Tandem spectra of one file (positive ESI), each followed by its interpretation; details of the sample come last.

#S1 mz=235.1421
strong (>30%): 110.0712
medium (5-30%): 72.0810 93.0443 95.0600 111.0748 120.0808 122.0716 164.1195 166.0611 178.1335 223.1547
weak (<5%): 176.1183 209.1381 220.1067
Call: Fragments with one fitting formula: 95.0600 C5H7N2+, 93.0443 C5H5N2+, 72.0810 C4H10N+. tR 65 s.

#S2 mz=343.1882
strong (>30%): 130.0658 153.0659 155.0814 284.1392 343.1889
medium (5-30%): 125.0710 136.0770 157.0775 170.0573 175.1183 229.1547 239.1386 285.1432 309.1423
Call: [M+H]+ of C17H22N6O2; a weak lead is NC(N)=NCCCC1NC(=O)C(Cc2c[nH]c3ccccc23)NC1=O or something close to it. Confidence 0.52. tR 68 s.
Assigned peaks: 125.0710 = C6H9N2O+; 130.0658 = C9H8N+; 153.0659 = C7H9N2O2+ loss of C10H14N4; 155.0814 = C7H11N2O2+ loss of C10H12N4; 175.1183 = C6H15N4O2+ loss of C11H8N2; 239.1386 = C10H17N5O2+•; 284.1392 = C16H18N3O2+ loss of CH5N3; 343.1889 = C17H23N6O2+ (precursor)
Candidates for C17H22N6O2 [M+H]+, with the chance of each: NC(N)=NCCCC1NC(=O)C(Cc2c[nH]c3ccccc23)NC1=O, p=52%; other, p=48%

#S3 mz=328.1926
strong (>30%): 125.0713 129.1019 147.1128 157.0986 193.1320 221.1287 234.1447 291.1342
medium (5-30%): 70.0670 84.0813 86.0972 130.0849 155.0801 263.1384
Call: Fragments with one fitting formula: 125.0713 C6H9N2O+, 84.0813 C5H10N+. Often a marker: 84.0813 (lysine or pipecolate immonium); isomers are possible. tR 69 s.

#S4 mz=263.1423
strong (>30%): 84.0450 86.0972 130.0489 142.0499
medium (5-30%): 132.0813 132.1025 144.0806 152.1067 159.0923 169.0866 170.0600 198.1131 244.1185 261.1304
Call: [M+H]+ of C11H22N2O3S; a weak lead is Leu-met, CSCCC(NC(=O)C(N)CC(C)C)C(=O)O or something close to it. Likely class: Carboxylic acids and derivatives. A better scan would help confirm this. Confidence 0.53. tR 70 s.
Assigned peaks: 84.0450 = C4H6NO+ loss of C7H17NO2S; 86.0972 = C5H12N+ loss of C6H11NO3S; 130.0489 = C5H8NO3+ loss of C6H15NS; 132.0813 = C9H10N+ loss of C2H13NO3S; 132.1025 = C6H14NO2+ loss of C5H9NOS; 142.0499 = C6H8NO3+ loss of C5H15NS; 144.0806 = C10H10N+ loss of CH13NO3S; 152.1067 = C9H14NO+ loss of C2H9NO2S; 159.0923 = C10H11N2+ loss of CH12O3S; 169.0866 = C9H13O3+ loss of C2H10N2S; 198.1131 = C10H16NO3+ loss of CH7NS
Candidates for C11H22N2O3S [M+H]+, with the chance of each: CCCCC(N)C(=O)NC(CCSC)C(=O)O, p=4%; Leu-met, CSCCC(NC(=O)C(N)CC(C)C)C(=O)O, p=3%; H-Ile-Met-OH, CCC(C)C(N)C(=O)NC(CCSC)C(=O)O, p=3%; other, p=90%

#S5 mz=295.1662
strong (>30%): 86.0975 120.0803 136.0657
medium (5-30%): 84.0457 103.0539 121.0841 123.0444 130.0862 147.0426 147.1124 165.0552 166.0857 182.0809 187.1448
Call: Likely formula C15H22N2O4 ([M+H]+, ion C15H23N2O4+). Likely class: Carboxylic acids and derivatives. Confidence 0.79. tR 71 s.
Assigned peaks: 103.0539 = C8H7+ loss of C7H16N2O4; 123.0444 = C7H7O2+ loss of C8H16N2O2; 130.0862 = C6H12NO2+ loss of C9H11NO2; 147.1124 = C6H15N2O2+ loss of C9H8O2; 165.0552 = C9H9O3+ loss of C6H14N2O; 166.0857 = C9H12NO2+ loss of C6H11NO2; 182.0809 = C9H12NO3+ loss of C6H11NO; 187.1448 = C9H19N2O2+ loss of C6H4O2
Candidates for C15H22N2O4 [M+H]+, with the chance of each: H-Leu-Tyr-OH, CC(C)CC(N)C(=O)NC(Cc1ccc(O)cc1)C(=O)O, p=12%; Ile-Tyr, CCC(C)C(N)C(=O)NC(Cc1ccc(O)cc1)C(=O)O, p=3%; other, p=85%

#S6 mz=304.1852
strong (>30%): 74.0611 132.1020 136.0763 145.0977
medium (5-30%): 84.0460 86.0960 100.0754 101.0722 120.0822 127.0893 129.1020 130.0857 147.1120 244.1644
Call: Likely formula C13H25N3O5 ([M+H]+, ion C13H26N3O5+). Confidence 0.89. tR 71 s.
Assigned peaks: 86.0960 = C5H12N+; 100.0754 = C5H10NO+; 130.0857 = C6H12NO2+ loss of C7H14N2O3; 132.1020 = C6H14NO2+ loss of C7H12N2O3; 136.0763 = C8H10NO+ loss of C5H16N2O4; 145.0977 = C6H13N2O2+ loss of C7H13NO3; 147.1120 = C6H15N2O2+ loss of C7H11NO3
Candidates for C13H25N3O5 [M+H]+, with the chance of each: Thr-Ala-Leu, CC(C)CC(NC(=O)C(C)NC(=O)C(N)C(C)O)C(=O)O, p=10%; Thr-Ala-Ile, CCC(C)C(NC(=O)C(C)NC(=O)C(N)C(C)O)C(=O)O, p=10%; other, p=80%

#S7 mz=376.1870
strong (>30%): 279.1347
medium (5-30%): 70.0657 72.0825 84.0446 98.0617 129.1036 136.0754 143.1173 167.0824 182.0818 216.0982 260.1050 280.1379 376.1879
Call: Likely formula C19H25N3O5 ([M+H]+, ion C19H26N3O5+). Confidence 0.76. tR 76 s.
Assigned peaks: 70.0657 = C4H8N+; 84.0446 = C4H6NO+; 136.0754 = C8H10NO+; 143.1173 = C7H15N2O+; 167.0824 = C8H11N2O2+; 182.0818 = C9H12NO3+ loss of C10H14N2O2; 216.0982 = C8H14N3O4+ loss of C11H12O; 279.1347 = C14H19N2O4+ loss of C5H7NO; 376.1879 = C19H26N3O5+ (precursor)
Candidates for C19H25N3O5 [M+H]+, with the chance of each: Pro-Pro-Tyr, O=C(O)C(Cc1ccc(O)cc1)NC(=O)C1CCCN1C(=O)C1CCCN1, p=29%; O=C(O)C(Cc1ccccc1)NC(=O)C1CC(O)CN1C(=O)C1CCCN1 (in silico), p=3%; O=C(O)C(Cc1ccccc1)NC(=O)C1C(O)CCN1C(=O)C1CCCN1 (in silico), p=3%; O=C(O)C(Cc1ccccc1O)NC(=O)C1CCCN1C(=O)C1CCCN1 (in silico), p=3%; other, p=62%

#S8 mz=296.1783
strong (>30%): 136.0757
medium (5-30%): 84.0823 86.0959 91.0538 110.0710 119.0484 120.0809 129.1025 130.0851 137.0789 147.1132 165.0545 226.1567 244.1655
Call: Fragments with one fitting formula: 136.0757 C8H10NO+, 110.0710 C5H8N3+, 91.0538 C7H7+, 86.0959 C5H12N+. Often a marker: 136.0757 (tyrosine immonium), 86.0959 (leucine or isoleucine immonium); isomers are possible. tR 83 s.

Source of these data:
Organism or sample type: Mus musculus
Acquired on: impact
Preparation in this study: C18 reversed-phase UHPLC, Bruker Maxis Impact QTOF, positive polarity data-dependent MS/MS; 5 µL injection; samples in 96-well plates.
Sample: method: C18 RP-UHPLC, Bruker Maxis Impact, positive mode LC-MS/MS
Keywords: GNPS, Metabolomics, mus musculus
Repository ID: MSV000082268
